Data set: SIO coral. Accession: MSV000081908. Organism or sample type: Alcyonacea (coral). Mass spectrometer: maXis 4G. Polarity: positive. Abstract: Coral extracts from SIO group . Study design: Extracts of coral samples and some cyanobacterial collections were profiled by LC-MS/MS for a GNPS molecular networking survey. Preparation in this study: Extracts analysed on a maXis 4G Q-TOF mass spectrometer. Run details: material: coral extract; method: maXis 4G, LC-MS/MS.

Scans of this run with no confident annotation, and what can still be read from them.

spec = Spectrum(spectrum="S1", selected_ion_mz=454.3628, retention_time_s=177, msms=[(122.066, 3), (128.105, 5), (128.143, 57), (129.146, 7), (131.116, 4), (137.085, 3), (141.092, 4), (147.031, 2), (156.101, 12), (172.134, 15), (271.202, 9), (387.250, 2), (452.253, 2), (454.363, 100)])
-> Ranked ion formulas (unconfirmed): C25H48N3O4+, score 0.12. Small ions: 172.134 C9H18NO2+, 128.143 C8H18N+.

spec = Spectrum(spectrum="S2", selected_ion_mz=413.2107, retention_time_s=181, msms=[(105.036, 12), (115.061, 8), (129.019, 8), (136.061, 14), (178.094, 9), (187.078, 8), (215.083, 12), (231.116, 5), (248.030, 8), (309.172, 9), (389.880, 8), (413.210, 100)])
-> [M+Na]+ of C15H30N6O6, probably Hexa(methoxymethyl)melamine, COCN(COC)c1nc(N(COC)COC)nc(N(COC)COC)n1. Another ion of the same compound would help confirm this. (p = 0.74).
Peak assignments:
  178.094 C7H13N3NaO+
  413.210 C15H30N6NaO6+ (precursor)

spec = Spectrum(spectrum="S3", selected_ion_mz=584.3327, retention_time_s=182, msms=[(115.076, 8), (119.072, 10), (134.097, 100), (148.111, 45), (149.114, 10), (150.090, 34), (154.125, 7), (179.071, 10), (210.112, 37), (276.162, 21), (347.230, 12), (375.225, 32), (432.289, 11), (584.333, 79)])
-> Small ions: 148.111 C10H14N+, 134.097 C9H12N+.

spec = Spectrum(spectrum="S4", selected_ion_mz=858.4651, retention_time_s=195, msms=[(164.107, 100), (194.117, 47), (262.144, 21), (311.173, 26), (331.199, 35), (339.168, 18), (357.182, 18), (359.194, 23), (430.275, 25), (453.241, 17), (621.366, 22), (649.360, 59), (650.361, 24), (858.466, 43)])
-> Small ions: 164.107 C10H14NO+.

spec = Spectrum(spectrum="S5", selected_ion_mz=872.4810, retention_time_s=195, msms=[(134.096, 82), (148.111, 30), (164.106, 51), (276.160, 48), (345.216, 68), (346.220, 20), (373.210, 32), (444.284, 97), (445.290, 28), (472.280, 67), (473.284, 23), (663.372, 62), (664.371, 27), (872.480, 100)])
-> Small ions: 148.111 C10H14N+, 134.096 C9H12N+.

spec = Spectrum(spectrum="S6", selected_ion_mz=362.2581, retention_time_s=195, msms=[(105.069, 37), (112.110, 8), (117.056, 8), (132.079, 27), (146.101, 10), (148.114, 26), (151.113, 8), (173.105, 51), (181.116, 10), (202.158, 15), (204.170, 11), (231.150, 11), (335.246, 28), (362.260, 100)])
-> Mass differences fit HCN to 335.246. Small ions: 105.069 C8H9+.

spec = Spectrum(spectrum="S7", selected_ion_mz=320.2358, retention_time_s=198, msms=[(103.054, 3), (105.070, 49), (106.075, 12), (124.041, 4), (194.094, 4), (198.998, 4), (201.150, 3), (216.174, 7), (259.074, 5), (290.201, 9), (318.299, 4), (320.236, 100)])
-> Best ion formula, uncertain: C23H30N+. (p = 0.53).
Peak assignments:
  103.054 C8H7+
  105.070 C8H9+
  216.174 C15H22N+
  290.201 C22H26+•
  320.236 C23H30N+ (precursor)

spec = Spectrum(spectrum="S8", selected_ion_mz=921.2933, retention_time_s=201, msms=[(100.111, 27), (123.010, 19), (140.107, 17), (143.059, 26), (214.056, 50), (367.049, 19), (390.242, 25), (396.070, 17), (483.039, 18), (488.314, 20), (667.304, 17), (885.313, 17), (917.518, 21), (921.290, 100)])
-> Mass differences fit HCl to 885.313. Small ions: 143.059 C9H7N2+, 140.107 C8H14NO+.

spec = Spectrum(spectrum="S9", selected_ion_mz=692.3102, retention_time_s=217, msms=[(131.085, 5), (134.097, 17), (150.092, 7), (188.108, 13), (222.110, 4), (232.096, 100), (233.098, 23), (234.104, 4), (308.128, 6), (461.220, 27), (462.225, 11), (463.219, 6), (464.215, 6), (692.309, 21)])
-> Tentatively Ulongamide C, CCCC1NC(=O)c2csc(n2)C(C)NC(=O)C(Cc2ccccc2)N(C)C(=O)C(Cc2ccc(O)cc2)N(C)C(=O)C(C)OC(=O)C1C or a related isomer (C36H45N5O7S, [M+H]+). Likely class: Peptidomimetics. (p = 0.63).
Ranked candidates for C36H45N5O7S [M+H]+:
  Ulongamide C, CCCC1NC(=O)c2csc(n2)C(C)NC(=O)C(Cc2ccccc2)N(C)C(=O)C(Cc2ccc(O)cc2)N(C)C(=O)C(C)OC(=O)C1C 63%
  CCCC1NC(=O)c2cnc(s2)C(C)NC(=O)C(Cc2ccccc2)N(C)C(=O)C(Cc2ccc(O)cc2)N(C)C(=O)C(C)OC(=O)C1C 5%
  other 32%
Peak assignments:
  131.085 C10H11+
  232.096 C13H14NO3+
  692.309 C36H46N5O7S+ (precursor)

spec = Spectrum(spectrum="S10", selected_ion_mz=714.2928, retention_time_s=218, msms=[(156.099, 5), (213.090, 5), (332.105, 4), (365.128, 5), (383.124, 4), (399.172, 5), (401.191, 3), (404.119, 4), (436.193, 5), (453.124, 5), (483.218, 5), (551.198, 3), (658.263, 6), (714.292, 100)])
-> Tentatively Ulongamide C, CCCC1NC(=O)c2csc(n2)C(C)NC(=O)C(Cc2ccccc2)N(C)C(=O)C(Cc2ccc(O)cc2)N(C)C(=O)C(C)OC(=O)C1C or a related isomer (C36H45N5O7S, [M+Na]+). Another ion of the same compound would help confirm this. (p = 0.57).
Peak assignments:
  156.099 C6H15NNaO2+
  658.263 C33H41N5NaO6S+ loss of C3H4O
  714.292 C36H45N5NaO7S+ (precursor)

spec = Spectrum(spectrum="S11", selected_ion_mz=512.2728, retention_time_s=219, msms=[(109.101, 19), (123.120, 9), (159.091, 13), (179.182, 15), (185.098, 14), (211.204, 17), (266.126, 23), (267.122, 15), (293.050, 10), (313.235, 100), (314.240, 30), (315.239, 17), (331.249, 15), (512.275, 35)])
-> Small ions: 159.091 C10H11N2+, 109.101 C8H13+.

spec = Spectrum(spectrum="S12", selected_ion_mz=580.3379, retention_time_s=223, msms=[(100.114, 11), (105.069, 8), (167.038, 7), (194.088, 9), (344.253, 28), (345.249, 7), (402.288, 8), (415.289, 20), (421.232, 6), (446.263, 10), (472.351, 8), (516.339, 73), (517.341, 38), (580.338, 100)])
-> Best ion formula, uncertain: C28H51N3NaO6S+. A better scan would help confirm this. (p = 0.80).
Peak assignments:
  105.069 C8H9+
  194.088 C7H13N3NaO2+
  345.249 C19H34N2NaO2+
  516.339 C27H47N3NaO5+ loss of CH4OS
  580.338 C28H51N3NaO6S+ (precursor)

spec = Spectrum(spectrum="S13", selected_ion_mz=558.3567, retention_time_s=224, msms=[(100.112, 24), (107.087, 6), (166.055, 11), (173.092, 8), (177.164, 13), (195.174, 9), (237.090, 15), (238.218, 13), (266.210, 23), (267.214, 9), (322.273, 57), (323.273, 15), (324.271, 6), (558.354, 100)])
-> Best ion formula, uncertain: C28H52N3O6S+. Another ion of the same compound would help confirm this. (p = 0.80).
Peak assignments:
  100.112 C6H14N+
  166.055 C8H10N2S+•
  173.092 C7H13N2O3+
  177.164 C13H21+
  195.174 C13H23O+
  266.210 C16H28NO2+
  322.273 C20H36NO2+
  324.271 C20H38NS+
  558.354 C28H52N3O6S+ (precursor)

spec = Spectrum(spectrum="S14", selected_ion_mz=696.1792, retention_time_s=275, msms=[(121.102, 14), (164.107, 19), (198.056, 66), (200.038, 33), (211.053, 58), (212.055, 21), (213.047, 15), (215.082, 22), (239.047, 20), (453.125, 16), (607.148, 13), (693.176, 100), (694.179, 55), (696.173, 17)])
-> Small ions: 164.107 C10H14NO+.

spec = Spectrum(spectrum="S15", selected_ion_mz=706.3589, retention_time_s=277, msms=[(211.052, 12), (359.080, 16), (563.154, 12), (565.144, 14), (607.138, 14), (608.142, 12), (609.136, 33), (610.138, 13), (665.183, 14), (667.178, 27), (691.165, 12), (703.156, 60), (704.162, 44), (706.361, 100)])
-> Best ion formula, uncertain: C36H53N5NaO6S+. Another ion of the same compound would help confirm this. Much of the strong signal is not assigned to this ion.
